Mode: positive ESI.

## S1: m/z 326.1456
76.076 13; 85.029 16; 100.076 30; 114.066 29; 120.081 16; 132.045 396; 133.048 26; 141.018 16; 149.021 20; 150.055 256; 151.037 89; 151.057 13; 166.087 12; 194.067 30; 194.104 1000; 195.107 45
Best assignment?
Losses from the precursor: C5H8O4 to 194.104. Ranked ion formulas (unconfirmed): C13H28NO4S2+ (score 0.08, explains 82%). tR 0.6 min.

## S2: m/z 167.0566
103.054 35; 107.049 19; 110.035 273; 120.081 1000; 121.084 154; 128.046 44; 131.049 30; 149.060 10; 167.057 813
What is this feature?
Ion formula probably C6H7N4O2+. A better scan would help confirm this. Some main peaks are unassigned, so the spectrum may be mixed. tR 0.5 min.

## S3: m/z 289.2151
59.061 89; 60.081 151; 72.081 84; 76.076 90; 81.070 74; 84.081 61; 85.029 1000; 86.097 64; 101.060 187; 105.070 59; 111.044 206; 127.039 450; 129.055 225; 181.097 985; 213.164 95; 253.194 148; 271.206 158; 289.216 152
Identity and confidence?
Ion formula probably C19H29O2+. A better scan would help confirm this. tR 0.5 min.

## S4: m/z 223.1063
81.070 98 C6H9+ (C5H6N2O3 lost); 95.086 93 C7H11+ (C4H4N2O3 lost); 120.081 1000 C8H10N+ (C3H5NO3 lost); 121.084 41; 123.081 149 C8H11O+ (C3H4N2O2 lost); 131.049 41 C9H7O+ (C2H8N2O2 lost); 132.044 53 C8H6NO+ (C3H9NO2 lost); 136.076 56 C8H10NO+ (C3H5NO2 lost); 141.091 87 C8H13O2+ (C3H2N2O lost); 160.112 50; 163.075 36; 176.107 115; 178.123 63; 181.072 232; 182.077 28; 205.072 31; 205.090 47; 223.108 34 C11H15N2O3+ precursor
Which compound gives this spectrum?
C11H15N2O3+; most likely C11H14N2O3 as [M+H]+. No structure assigned. A better scan would help confirm this. tR 0.7 min.

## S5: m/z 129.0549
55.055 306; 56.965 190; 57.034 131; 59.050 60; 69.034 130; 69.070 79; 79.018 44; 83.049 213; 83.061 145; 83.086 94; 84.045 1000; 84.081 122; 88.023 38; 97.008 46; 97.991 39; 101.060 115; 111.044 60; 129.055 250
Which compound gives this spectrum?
Losses from the precursor: CO to 101.060, CH2O2 to 83.049, C2H4O2 to 69.034, C2H2O3 to 55.055. By mass alone: 84.045 C4H6NO+, 83.061 C4H7N2+, 83.049 C5H7O+, 69.070 C5H9+, 69.034 C4H5O+, 59.050 C3H7O+, 57.034 C3H5O+, 55.055 C4H7+. tR 0.7 min.

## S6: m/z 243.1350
70.066 31; 84.081 157 C5H10N+ (C6H9NO4 lost); 85.029 51 C4H5O2+ (C7H14N2O2 lost); 110.097 152 C7H12N+ (C4H7NO4 lost); 114.066 36; 127.123 31; 130.050 57 C5H8NO3+ (C6H11NO lost); 130.086 70 C6H12NO2+ (C5H7NO2 lost); 138.092 894 C8H12NO+ (C3H7NO3 lost); 156.103 33; 162.055 53 C9H8NO2+ (C2H11NO2 lost); 164.071 1000 C9H10NO2+ (C2H9NO2 lost); 173.129 55 C8H17N2O2+ (C3H2O2 lost); 193.039 38; 201.123 250 C9H17N2O3+ (C2H2O lost); 215.139 69 C10H19N2O3+ (CO lost); 225.125 82; 243.135 315 C11H19N2O4+ precursor
Annotation?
C11H19N2O4+; most likely C11H18N2O4 as [M+H]+. No structure assigned. tR 0.7 min.

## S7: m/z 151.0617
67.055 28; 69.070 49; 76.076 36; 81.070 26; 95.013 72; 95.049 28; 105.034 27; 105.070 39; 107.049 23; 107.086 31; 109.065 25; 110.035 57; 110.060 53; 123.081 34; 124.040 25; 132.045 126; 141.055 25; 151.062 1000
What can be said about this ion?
Ion formula probably C6H7N4O+. tR 0.5 min.

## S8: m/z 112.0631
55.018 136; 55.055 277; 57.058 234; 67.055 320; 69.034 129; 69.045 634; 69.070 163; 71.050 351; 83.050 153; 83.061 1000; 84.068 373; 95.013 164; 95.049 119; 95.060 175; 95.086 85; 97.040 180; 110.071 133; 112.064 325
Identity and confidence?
Losses from the precursor: CO to 84.068. By mass alone: 97.040 C4H5N2O+, 95.060 C5H7N2+, 83.061 C4H7N2+, 83.050 C5H7O+, 71.050 C4H7O+, 69.045 C3H5N2+, 69.034 C4H5O+, 67.055 C5H7+, 55.055 C4H7+, 55.018 C3H3O+. tR 0.5 min.

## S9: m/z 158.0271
55.055 21 C4H7+ (C2HNO2S lost); 55.935 13; 69.070 15; 70.066 101 C4H8N+ (C2O2S lost); 71.050 12 C4H7O+ (C2HNOS lost); 83.049 39 C5H7O+ (CHNOS lost); 97.065 14; 98.060 112 C5H8NO+ (COS lost); 112.022 55 C5H6NS+ (CH2O2 lost); 112.076 119; 113.030 64; 116.071 31; 125.003 18; 128.951 17; 140.017 14 C6H6NOS+ (H2O lost); 140.071 99; 142.065 20; 158.027 1000 C6H8NO2S+ precursor
Which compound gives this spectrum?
Ion formula probably C6H8NO2S+. The call may need more than this one scan. tR 0.6 min.
Possible structures for C6H7NO2S [M+H]+ (probability): 0.23 Cc1ncsc1CC(=O)O; 0.04 2-(1-methylidene-1,3-thiazol-5-yl)acetic acid, C=S1C=NC=C1CC(=O)O; 0.73 other

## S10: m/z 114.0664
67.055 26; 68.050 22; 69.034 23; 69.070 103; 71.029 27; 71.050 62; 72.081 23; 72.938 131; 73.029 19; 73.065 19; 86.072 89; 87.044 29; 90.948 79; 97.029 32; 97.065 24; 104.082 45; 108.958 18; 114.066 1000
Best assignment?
C4H8N3O+; most likely C4H7N3O as [M+H]+. No structure assigned. tR 0.6 min.

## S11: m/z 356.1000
73.029 15; 85.029 50 C4H5O2+; 113.023 16; 116.071 17; 121.065 13; 131.034 17; 136.062 28; 141.018 34; 159.029 13; 162.055 135 C9H8NO2+ (C6H10O7 lost); 163.039 17; 178.050 23; 179.054 26; 180.066 1000 C9H10NO3+ (C6H8O6 lost); 181.072 207; 223.083 14; 338.086 16; 356.098 86 C15H18NO9+ precursor
Which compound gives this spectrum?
C15H18NO9+; most likely C15H17NO9 as [M+H]+. No structure assigned. tR 0.7 min.

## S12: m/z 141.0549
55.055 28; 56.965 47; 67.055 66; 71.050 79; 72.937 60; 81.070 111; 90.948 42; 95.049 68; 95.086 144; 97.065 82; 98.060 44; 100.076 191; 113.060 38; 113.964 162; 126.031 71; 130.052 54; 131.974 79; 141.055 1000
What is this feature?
Ion formula C7H9O3+; adduct and structure open. tR 0.6 min.

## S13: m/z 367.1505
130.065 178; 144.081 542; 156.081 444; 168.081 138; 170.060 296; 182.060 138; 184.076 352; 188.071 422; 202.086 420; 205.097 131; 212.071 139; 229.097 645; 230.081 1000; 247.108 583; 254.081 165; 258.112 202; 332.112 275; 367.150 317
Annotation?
Losses from the precursor: H2O + NH3 to 332.112, C6H10O5 to 205.097. Ranked ion formulas (unconfirmed): C17H23N2O7+ (score 0.86, explains 97%). Top candidate: [M+H]+ of C17H22N2O7. Under C17H23N2O7+: main product ions: 332.112 C17H18NO6+, 258.112 C15H16NO3+, 254.081 C15H12NO3+, 247.108 C13H15N2O3+, 230.081 C13H12NO3+, 229.097 C13H13N2O2+, 205.097 C11H13N2O2+, 202.086 C12H12NO2+, 188.071 C11H10NO2+, 184.076 C12H10NO+, 182.060 C12H8NO+, 170.060 C11H8NO+, 168.081 C12H10N+, 156.081 C11H10N+, 144.081 C10H10N+, 130.065 C9H8N+. tR 0.6 min.

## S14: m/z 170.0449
70.066 30; 81.070 29; 94.029 289 C5H4NO+ (C2H4O3 lost); 95.013 1000 C5H3O2+ (*C(=O)c1ccco1); 96.016 27; 96.044 24; 110.060 15; 111.044 29; 123.044 15; 124.039 401 C6H6NO2+ (CH2O2 lost); 124.076 30; 124.087 30; 125.043 13; 125.060 15; 128.071 31; 152.034 40 C7H6NO3+ (H2O lost); 152.071 46; 170.045 23 C7H8NO4+ precursor
What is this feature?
[M+H]+ of C7H7NO4, probably N-(2-furoyl)glycine, O=C(O)CNC(=O)c1ccco1. tR 0.6 min.
Possible structures for C7H7NO4 [M+H]+ (probability): 0.80 N-(2-furoyl)glycine, O=C(O)CNC(=O)c1ccco1; 0.20 other

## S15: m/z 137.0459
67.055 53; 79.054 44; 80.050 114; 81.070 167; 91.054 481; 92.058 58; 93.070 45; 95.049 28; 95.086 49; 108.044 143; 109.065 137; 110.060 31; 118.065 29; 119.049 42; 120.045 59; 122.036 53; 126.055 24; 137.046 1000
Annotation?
C5H5N4O+; most likely C5H4N4O as [M+H]+. No structure assigned. tR 0.6 min.

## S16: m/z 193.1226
81.070 77 C6H9+ (C6H8O2 lost); 91.054 242 C7H7+ (C5H10O2 lost); 93.070 68 C7H9+ (C5H8O2 lost); 105.034 220 C7H5O+ (C5H12O lost); 105.070 198 C8H9+ (C4H8O2 lost); 107.049 76 C7H7O+ (C5H10O lost); 119.049 402 C8H7O+ (C4H10O lost); 119.086 128 C9H11+ (C3H6O2 lost); 131.086 81 C10H11+ (C2H6O2 lost); 133.065 444 C9H9O+ (C3H8O lost); 133.101 506 C10H13+ (C2H4O2 lost); 146.060 1000; 147.064 296; 147.081 81 C10H11O+ (C2H6O lost); 147.117 241 C11H15+ (CH2O2 lost); 162.055 63; 175.112 174 C12H15O+ (H2O lost); 193.123 182 C12H17O2+ precursor
What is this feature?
Ion formula C12H17O2+; adduct and structure open. tR 0.5 min.
Possible structures (probability): 0.27 Jasmonic acid, CCC=CCC1C(=O)CCC1CC(=O)O as [M+H-H2O]+; 0.08 CC1(C)C2CC=C(C=CC(=O)O)C1C2 as [M+H]+; 0.65 other

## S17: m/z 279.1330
70.029 47 C3H4NO+; 70.066 33; 86.060 116 C4H8NO+ (C10H11NO3 lost); 107.049 41 C7H7O+ (C7H12N2O3 lost); 116.071 159 C5H10NO2+ (C9H9NO2 lost); 120.081 903 C8H10N+ (C6H9NO4 lost); 121.084 31; 122.027 23; 126.022 33; 130.050 31; 132.066 1000 C5H10NO3+ (C9H9NO lost); 136.076 151 C8H10NO+ (C6H9NO3 lost); 162.022 47; 165.091 28; 181.072 71; 205.097 22; 233.093 35; 279.133 146 C14H19N2O4+ precursor
Annotation?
Tentatively NC(Cc1ccccc1)C(=O)N1CC(O)CC1C(=O)O or a related isomer (C14H18N2O4, [M+H]+). Likely class: Carboxylic acids and derivatives. tR 0.6 min.
Possible structures for C14H18N2O4 [M+H]+ (probability): 0.68 NC(Cc1ccccc1)C(=O)N1CC(O)CC1C(=O)O; 0.03 NC(Cc1ccccc1)C(=O)OC1CNC(C(=O)O)C1; 0.29 other

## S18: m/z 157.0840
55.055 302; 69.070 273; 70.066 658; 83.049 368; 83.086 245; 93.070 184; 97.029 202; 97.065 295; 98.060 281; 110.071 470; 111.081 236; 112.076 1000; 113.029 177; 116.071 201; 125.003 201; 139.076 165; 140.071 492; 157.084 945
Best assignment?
By mass alone: 116.071 C5H10NO2+, 83.049 C5H7O+. tR 0.6 min.

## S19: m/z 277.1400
60.081 210 C3H10N+; 70.958 75; 84.081 176 C5H10N+ (C6H11NO6 lost); 85.029 1000 C4H5O2+ (C7H16N2O4 lost); 86.032 77; 97.969 80; 103.039 149 C4H7O3+ (C7H14N2O3 lost); 111.984 188; 115.039 134 C5H7O3+ (C6H14N2O3 lost); 115.075 109 C6H11O2+ (C5H10N2O4 lost); 126.091 882 C7H12NO+ (C4H9NO5 lost); 127.095 113; 162.022 116; 212.984 75; 213.124 106 C10H17N2O3+ (CH2O2 + H2O lost); 217.071 100 C9H13O6+ (C2H8N2 lost); 231.134 200 C10H19N2O4+ (CH2O2 lost); 253.881 86
What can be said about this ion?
Ion formula probably C11H21N2O6+. tR 0.5 min.

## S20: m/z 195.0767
65.039 11; 70.065 20; 92.050 21; 111.044 14; 120.045 1000 C7H6NO+ (*C(=O)c1ccc(N)cc1); 121.029 641 C7H5O2+ (C2H6N2O lost); 121.048 132; 122.032 18; 140.046 27; 150.008 20; 169.072 11
What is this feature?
[M+H]+ of C9H10N2O3, probably 4-Aminohippuric acid, Nc1ccc(C(=O)NCC(=O)O)cc1. tR 0.7 min.
Possible structures for C9H10N2O3 [M+H]+ (probability): 0.74 4-Aminohippuric acid, Nc1ccc(C(=O)NCC(=O)O)cc1; 0.26 other

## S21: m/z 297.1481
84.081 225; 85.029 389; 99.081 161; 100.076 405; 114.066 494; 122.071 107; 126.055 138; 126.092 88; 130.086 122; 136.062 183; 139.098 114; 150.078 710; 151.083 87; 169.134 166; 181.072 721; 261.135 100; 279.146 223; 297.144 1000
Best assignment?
By mass alone: 139.098 C6H11N4+, 126.092 C7H12NO+, 122.071 C6H8N3+, 85.029 C4H5O2+, 84.081 C5H10N+. tR 0.7 min.

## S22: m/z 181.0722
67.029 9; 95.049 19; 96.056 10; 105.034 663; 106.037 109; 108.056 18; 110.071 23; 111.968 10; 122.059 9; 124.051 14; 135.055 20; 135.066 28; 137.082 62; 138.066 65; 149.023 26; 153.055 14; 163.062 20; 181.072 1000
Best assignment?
Ion formula C7H9N4O2+; adduct and structure open. tR 0.6 min.

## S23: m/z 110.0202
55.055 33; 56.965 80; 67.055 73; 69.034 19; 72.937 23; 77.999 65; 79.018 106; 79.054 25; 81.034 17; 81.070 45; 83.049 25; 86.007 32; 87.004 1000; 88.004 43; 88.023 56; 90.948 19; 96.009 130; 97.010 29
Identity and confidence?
Not annotated. tR 0.7 min.

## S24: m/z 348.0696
76.076 16; 85.029 26; 86.097 93; 114.066 20; 120.066 14; 133.061 15; 137.060 75 C8H9O2+; 155.118 13; 172.037 1000 C8H7NNaO2+ (C6H8O6 lost); 173.040 41; 173.129 24; 181.011 14; 187.144 31; 199.021 35; 201.124 102; 215.139 48; 229.119 13; 348.070 253 C14H15NNaO8+ precursor
Which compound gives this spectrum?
C14H15NNaO8+; most likely C14H15NO8 as [M+Na]+. No structure assigned. Likely class: Organooxygen compounds. tR 0.6 min.
Possible structures for C14H15NO8 [M+Na]+ (probability): 0.08 Dihyroxy-1H-indole glucuronide I, O=C(O)C1OC(Oc2cc3[nH]ccc3cc2O)C(O)C(O)C1O; 0.05 O=C1Nc2ccccc2C1OC1OC(C(=O)O)C(O)C(O)C1O (in silico); 0.87 other

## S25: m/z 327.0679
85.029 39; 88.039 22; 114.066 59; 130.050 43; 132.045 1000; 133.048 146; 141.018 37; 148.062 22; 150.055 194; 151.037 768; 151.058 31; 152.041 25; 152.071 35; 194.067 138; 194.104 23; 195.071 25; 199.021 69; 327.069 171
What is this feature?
Ion formula C12H16NaO9+; adduct and structure open. A better scan would help confirm this. Some main peaks are unassigned, so the spectrum may be mixed. tR 0.7 min.

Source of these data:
Organism: Homo sapiens
Instrument: Q Exactive
Clinical group: healthy
Method: C18 positive ESI, Q Exactive
Material: urine
Extract: methanol
Title: Amerindians UrbanizationGradient
